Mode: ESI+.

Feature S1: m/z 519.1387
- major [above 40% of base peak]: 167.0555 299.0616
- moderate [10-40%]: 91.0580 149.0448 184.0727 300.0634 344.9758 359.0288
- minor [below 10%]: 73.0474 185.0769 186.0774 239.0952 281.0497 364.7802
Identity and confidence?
Likely siloxane background ion. Estimated probability 0.95. Observed at 13.4 min.

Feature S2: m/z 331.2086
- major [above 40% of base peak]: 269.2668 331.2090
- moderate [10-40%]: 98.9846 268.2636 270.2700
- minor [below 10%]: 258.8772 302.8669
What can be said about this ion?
The ion is C15H32NaO6+. This ion alone may not settle the call. Much of the strong signal is not assigned to this ion. Observed at 13.5 min.

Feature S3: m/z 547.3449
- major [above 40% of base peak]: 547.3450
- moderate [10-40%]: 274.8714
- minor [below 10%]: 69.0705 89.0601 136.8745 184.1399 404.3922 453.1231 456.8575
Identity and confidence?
The ion is C26H52NaO10+. This ion alone may not settle the call. Observed at 13.6 min.

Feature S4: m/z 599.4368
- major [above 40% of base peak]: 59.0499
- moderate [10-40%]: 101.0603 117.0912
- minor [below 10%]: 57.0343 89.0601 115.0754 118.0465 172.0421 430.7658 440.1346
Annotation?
Assigned ions: 117.0912 C6H13O2+, 115.0754 C6H11O2+, 101.0603 C5H9O2+, 89.0601 C4H9O2+, 59.0499 C3H7O+, 57.0343 C3H5O+. [M+H]+ of C30H62O11; a weak lead is CC(O)COC(C)COC(C)COC(C)COC(C)COCC(C)OCC(C)OCC(C)OCC(C)OCC(C)O or something close to it. Class: Organooxygen compounds. Estimated probability 0.52. Observed at 13.5 min.
Chance of each structure for C30H62O11 [M+H]+: PPG (10), CC(O)COC(C)COC(C)COC(C)COC(C)COC(C)COC(C)COC(C)COC(C)COC(C)CO, p=0.30; CC(O)COC(C)COC(C)COC(C)COC(C)COCC(C)OCC(C)OCC(C)OCC(C)OCC(C)O, p=0.13; something else, p=0.57

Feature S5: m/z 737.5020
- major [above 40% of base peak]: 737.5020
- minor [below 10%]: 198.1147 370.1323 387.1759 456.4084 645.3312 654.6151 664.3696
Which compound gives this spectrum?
The ion is C36H74NaO13+. This ion alone may not settle the call. Observed at 13.3 min.

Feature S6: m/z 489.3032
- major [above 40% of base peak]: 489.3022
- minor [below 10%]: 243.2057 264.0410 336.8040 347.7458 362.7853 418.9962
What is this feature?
The ion is C23H46NaO9+. This ion alone may not settle the call. Observed at 13.3 min.

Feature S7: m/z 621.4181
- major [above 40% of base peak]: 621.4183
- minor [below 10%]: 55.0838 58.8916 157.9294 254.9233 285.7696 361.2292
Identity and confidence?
The ion is C30H62NaO11+. This ion alone may not settle the call. Observed at 13.5 min.

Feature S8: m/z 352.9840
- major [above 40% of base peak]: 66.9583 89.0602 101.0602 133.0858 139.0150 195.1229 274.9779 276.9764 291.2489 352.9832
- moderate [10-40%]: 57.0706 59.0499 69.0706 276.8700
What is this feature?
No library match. No formula scored well. Low-mass fragments fit 101.0602 C5H9O2+, 89.0602 C4H9O2+, 69.0706 C5H9+. Observed at 13.3 min.

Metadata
Species: Vulcanidas insolatus
Acquired on: Q Exactive
Preparation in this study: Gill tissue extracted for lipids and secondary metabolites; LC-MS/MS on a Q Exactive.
Material: gill tissue
Title: Bathymodiolus comp
